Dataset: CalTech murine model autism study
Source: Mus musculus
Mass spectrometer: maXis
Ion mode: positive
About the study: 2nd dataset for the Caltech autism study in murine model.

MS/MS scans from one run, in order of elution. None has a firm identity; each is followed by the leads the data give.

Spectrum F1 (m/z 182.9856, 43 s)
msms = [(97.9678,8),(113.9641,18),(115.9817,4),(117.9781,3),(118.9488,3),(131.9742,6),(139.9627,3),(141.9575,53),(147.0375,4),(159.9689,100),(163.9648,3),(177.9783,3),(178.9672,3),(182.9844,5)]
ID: Reads as inorganic or metal-containing ion. (p = 0.80)

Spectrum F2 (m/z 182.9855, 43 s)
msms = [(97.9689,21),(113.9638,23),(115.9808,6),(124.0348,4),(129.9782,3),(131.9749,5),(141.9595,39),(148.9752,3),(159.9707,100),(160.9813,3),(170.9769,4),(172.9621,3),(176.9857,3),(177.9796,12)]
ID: Reads as inorganic or metal-containing ion. (p = 0.80)

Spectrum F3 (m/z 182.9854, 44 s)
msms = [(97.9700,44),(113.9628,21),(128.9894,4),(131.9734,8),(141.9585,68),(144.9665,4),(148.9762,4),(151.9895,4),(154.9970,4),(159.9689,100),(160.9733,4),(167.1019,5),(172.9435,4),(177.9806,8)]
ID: Reads as inorganic or metal-containing ion. (p = 0.80)

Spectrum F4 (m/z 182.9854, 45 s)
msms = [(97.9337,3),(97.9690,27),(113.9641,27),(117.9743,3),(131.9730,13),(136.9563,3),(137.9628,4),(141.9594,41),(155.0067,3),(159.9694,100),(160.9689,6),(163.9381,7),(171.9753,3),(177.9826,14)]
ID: Reads as inorganic or metal-containing ion. (p = 0.80)

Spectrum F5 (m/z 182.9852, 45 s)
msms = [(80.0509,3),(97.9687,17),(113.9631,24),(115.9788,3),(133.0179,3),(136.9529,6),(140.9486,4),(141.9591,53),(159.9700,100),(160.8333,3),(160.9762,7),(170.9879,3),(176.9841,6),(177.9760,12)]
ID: Reads as inorganic or metal-containing ion. (p = 0.80)

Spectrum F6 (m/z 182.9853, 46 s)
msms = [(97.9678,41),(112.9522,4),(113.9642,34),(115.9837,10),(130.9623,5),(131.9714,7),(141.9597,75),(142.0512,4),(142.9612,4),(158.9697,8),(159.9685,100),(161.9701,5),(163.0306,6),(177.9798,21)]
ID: Reads as inorganic or metal-containing ion. (p = 0.80)

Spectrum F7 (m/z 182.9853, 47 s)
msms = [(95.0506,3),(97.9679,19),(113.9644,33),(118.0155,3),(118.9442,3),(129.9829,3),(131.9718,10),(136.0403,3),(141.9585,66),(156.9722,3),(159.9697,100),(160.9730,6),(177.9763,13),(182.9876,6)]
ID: Reads as inorganic or metal-containing ion. (p = 0.80)

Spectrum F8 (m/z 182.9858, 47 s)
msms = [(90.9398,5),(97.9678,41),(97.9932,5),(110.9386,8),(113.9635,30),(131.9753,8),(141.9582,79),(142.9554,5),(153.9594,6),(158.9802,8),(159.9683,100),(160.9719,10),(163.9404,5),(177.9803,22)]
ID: Reads as inorganic or metal-containing ion. (p = 0.80)

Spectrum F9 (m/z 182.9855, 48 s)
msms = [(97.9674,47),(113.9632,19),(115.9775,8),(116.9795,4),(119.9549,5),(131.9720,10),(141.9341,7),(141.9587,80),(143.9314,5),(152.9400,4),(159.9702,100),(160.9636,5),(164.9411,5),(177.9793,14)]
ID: Reads as inorganic or metal-containing ion. (p = 0.80)

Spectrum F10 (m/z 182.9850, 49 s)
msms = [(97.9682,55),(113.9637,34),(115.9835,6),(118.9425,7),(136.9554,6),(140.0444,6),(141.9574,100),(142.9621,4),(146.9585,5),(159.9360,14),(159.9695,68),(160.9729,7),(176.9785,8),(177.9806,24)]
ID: Reads as inorganic or metal-containing ion. (p = 0.80)

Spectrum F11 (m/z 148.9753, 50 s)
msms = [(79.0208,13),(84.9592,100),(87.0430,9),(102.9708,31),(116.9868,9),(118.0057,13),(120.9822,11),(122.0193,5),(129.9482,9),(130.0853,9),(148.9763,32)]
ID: Reads as iron adduct ion (FeC2H7NO3+). A better scan would help confirm this. (p = 0.94)

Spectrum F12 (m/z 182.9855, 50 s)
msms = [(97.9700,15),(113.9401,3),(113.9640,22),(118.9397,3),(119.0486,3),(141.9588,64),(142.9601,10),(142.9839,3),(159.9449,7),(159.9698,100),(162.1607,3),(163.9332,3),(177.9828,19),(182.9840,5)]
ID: Reads as inorganic or metal-containing ion. (p = 0.80)

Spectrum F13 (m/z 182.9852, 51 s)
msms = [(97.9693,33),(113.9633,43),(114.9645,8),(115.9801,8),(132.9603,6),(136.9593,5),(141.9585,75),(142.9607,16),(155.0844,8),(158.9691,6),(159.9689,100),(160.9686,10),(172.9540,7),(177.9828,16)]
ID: Reads as inorganic or metal-containing ion. (p = 0.80)

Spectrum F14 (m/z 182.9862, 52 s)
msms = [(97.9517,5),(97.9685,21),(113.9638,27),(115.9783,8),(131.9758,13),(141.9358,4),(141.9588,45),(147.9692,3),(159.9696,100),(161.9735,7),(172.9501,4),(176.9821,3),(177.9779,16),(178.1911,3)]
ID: Reads as inorganic or metal-containing ion. (p = 0.80)

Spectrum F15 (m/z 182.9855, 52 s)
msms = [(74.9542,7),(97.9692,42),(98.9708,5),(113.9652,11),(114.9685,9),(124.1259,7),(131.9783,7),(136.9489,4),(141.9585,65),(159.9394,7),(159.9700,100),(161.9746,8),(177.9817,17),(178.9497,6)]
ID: Reads as inorganic or metal-containing ion. (p = 0.80)
